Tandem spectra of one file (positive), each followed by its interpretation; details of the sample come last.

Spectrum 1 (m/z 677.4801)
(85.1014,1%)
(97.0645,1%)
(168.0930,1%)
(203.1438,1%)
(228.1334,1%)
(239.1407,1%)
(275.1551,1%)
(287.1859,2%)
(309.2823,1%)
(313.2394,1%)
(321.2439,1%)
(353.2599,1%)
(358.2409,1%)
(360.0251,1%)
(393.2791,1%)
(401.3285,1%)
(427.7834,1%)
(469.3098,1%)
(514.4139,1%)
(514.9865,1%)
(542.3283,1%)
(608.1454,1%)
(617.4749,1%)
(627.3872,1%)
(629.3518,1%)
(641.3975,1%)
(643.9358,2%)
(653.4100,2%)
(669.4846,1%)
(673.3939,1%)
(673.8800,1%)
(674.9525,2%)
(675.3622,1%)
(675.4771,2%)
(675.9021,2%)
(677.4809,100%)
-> Ion formula C34H70NaO11+; adduct and structure open. Another ion of the same compound would help confirm this. Eluted at 6.9 min.

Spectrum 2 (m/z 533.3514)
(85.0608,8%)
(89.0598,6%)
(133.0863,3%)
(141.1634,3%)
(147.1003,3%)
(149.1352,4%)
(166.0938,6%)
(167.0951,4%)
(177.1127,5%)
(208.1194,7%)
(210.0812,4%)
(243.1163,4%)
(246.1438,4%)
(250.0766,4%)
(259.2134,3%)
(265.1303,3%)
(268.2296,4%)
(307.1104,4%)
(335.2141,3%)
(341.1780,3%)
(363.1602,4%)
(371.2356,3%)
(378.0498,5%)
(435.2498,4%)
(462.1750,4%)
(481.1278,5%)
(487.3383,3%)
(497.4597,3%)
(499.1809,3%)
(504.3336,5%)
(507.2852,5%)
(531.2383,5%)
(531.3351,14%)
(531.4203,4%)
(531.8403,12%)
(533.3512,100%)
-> Small ions: 141.1634 C10H21+, 133.0863 C6H13O3+, 89.0598 C4H9O2+. Possible markers: 133.0863 (polyethylene glycol unit), 89.0598 (polyethylene glycol unit). Eluted at 6.9 min.

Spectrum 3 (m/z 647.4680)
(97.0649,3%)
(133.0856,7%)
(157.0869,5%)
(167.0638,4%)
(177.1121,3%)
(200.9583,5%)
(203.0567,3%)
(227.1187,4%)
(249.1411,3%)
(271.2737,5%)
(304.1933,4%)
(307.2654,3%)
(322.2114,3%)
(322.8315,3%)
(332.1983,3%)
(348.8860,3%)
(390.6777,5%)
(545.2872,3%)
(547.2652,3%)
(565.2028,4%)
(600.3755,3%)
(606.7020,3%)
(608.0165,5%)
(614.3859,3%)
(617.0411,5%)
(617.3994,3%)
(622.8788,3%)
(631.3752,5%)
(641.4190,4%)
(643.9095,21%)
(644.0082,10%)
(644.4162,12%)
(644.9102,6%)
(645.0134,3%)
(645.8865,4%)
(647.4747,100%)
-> Small ions: 133.0856 C6H13O3+, 97.0649 C6H9O+. Possible markers: 133.0856 (polyethylene glycol unit). Eluted at 6.8 min.

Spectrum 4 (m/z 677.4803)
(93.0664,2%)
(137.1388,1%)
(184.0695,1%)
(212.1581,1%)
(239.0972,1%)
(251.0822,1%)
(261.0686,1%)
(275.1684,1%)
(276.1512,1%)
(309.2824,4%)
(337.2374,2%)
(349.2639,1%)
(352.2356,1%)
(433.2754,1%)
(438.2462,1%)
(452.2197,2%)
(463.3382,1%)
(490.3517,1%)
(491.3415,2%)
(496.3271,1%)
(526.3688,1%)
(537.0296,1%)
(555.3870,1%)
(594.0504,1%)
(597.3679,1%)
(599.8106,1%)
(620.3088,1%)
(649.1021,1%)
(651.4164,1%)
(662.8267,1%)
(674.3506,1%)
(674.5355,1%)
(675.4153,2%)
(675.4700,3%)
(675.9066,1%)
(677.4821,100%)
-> Tentative composition C34H70NaO11+. Another ion of the same compound would help confirm this. Eluted at 7.0 min.

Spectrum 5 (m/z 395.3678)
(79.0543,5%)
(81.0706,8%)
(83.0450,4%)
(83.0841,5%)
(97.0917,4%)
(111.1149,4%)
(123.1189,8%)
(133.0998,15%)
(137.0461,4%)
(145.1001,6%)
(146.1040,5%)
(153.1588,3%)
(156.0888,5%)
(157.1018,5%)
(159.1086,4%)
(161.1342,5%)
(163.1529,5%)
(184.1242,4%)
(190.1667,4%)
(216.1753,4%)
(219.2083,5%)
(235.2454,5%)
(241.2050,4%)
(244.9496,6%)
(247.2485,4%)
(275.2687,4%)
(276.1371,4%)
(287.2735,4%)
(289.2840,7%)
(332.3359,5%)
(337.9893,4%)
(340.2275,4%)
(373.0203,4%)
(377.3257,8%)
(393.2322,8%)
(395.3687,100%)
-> Ion formula C29H47+; adduct and structure open. This scan alone may not settle the call. Eluted at 6.9 min.

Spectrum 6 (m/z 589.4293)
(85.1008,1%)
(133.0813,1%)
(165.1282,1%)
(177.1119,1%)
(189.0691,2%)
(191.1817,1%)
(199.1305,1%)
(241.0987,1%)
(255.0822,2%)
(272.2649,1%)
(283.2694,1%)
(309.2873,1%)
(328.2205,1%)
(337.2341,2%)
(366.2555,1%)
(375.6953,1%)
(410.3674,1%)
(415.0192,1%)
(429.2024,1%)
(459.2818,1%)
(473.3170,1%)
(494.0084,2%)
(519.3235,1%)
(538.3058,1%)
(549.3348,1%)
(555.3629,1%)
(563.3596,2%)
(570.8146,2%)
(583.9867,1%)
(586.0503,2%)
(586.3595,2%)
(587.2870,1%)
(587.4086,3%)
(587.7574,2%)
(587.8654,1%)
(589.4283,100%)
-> Ion formula C30H62NaO9+; adduct and structure open. Another ion of the same compound would help confirm this. Eluted at 7.0 min.

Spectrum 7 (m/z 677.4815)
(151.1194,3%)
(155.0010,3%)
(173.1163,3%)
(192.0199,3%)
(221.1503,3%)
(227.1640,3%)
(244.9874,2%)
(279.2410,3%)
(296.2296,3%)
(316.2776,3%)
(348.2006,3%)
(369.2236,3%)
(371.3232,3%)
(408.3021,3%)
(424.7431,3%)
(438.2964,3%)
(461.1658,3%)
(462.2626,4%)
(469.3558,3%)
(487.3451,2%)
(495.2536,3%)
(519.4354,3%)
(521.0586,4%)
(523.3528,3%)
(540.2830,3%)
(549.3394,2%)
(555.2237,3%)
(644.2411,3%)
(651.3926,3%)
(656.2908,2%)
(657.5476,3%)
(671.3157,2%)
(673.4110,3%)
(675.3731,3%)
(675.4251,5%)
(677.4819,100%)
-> Tentative composition C34H70NaO11+. Another ion of the same compound would help confirm this. Eluted at 6.8 min.

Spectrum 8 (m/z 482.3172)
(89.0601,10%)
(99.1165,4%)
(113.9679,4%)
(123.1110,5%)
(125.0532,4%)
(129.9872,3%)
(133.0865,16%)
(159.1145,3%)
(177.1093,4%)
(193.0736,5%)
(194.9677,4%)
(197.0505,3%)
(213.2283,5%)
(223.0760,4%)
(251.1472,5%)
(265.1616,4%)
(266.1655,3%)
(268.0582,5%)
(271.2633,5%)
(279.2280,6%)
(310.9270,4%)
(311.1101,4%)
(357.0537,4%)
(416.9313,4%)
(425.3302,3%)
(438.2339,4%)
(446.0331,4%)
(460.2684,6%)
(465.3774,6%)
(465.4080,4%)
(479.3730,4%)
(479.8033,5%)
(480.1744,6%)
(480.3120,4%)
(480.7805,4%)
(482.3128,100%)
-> Small ions: 99.1165 C7H15+, 89.0601 C4H9O2+. Possible markers: 89.0601 (polyethylene glycol unit). Eluted at 6.8 min.

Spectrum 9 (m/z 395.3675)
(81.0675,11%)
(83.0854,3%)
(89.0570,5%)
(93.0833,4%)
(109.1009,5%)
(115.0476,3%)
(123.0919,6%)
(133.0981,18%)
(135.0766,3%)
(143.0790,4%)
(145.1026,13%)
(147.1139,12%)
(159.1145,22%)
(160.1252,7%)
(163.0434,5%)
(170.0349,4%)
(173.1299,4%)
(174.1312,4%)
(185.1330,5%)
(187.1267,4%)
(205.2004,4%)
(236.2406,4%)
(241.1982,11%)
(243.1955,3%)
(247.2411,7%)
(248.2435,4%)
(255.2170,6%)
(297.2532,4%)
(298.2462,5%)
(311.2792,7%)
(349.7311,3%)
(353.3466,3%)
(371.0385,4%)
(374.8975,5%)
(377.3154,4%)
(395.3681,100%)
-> Ion formula C29H47+; adduct and structure open. This scan alone may not settle the call. Eluted at 6.9 min.

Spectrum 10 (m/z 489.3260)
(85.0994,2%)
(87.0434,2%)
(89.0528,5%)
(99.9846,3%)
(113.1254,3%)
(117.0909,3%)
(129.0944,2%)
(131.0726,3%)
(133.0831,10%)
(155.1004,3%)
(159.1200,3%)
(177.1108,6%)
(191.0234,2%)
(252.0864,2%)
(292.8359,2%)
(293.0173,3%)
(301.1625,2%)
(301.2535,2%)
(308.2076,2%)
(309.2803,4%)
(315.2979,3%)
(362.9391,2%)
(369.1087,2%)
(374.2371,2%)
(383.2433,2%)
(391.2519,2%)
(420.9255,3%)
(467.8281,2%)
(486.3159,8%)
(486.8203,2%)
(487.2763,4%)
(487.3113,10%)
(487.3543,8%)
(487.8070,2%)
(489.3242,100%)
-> Small ions: 117.0909 C6H13O2+, 87.0434 C4H7O2+. Eluted at 7.0 min.

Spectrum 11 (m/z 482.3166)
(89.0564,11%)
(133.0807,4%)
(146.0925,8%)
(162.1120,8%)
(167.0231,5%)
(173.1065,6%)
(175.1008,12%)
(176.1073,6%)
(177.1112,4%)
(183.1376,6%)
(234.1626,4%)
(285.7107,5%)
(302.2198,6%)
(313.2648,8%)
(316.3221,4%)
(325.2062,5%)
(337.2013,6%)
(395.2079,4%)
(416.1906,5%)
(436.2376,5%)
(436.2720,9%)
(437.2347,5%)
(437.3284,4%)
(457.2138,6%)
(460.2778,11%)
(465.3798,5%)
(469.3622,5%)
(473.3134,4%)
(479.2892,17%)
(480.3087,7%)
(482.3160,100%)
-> Small ions: 173.1065 C11H13N2+, 162.1120 C7H16NO3+. Eluted at 6.8 min.

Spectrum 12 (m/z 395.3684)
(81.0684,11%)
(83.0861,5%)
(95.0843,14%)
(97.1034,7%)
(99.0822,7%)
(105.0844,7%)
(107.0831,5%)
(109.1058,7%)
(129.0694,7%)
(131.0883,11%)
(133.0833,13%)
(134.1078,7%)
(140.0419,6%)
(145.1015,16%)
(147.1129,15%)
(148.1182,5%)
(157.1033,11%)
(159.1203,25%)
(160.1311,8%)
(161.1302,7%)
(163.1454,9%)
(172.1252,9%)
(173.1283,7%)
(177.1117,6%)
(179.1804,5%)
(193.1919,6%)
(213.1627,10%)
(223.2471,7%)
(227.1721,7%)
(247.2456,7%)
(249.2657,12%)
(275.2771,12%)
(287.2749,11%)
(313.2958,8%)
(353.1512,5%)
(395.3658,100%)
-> Tentative composition C29H47+. This scan alone may not settle the call. Eluted at 7.0 min.

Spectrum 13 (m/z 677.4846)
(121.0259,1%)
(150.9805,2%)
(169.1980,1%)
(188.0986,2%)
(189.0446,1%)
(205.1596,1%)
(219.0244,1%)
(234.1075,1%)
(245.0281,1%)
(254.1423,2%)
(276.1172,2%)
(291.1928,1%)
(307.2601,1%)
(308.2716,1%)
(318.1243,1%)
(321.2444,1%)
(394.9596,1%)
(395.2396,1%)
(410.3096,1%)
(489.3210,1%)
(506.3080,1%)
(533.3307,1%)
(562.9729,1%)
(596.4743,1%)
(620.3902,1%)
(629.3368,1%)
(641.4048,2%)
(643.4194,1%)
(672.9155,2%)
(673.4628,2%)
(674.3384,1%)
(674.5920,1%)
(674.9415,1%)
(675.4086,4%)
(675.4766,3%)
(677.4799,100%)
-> Tentative composition C34H70NaO11+. Another ion of the same compound would help confirm this. Eluted at 6.9 min.

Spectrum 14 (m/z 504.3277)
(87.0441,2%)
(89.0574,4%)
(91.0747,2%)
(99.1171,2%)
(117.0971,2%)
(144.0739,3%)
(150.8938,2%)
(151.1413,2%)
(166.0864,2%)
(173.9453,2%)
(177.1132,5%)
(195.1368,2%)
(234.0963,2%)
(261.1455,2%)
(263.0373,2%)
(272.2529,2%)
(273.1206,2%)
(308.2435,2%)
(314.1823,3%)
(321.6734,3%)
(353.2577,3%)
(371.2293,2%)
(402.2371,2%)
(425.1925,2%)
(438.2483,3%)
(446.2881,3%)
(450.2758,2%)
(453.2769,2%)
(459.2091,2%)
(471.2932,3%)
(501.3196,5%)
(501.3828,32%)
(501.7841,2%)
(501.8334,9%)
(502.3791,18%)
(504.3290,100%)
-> Small ions: 166.0864 C9H12NO2+, 99.1171 C7H15+, 91.0747 C4H11O2+, 87.0441 C4H7O2+. Eluted at 6.8 min.

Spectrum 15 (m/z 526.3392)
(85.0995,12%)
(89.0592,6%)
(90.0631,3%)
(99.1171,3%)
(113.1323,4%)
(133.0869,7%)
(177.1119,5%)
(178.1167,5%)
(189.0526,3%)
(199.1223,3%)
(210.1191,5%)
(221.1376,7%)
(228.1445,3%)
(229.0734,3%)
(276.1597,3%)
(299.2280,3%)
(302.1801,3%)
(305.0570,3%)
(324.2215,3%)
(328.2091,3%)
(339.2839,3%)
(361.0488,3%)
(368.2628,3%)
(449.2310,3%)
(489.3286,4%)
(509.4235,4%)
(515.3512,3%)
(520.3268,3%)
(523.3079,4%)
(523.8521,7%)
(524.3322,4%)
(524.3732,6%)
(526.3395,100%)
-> Small ions: 113.1323 C8H17+, 99.1171 C7H15+, 89.0592 C4H9O2+. Possible markers: 89.0592 (polyethylene glycol unit). Eluted at 6.8 min.
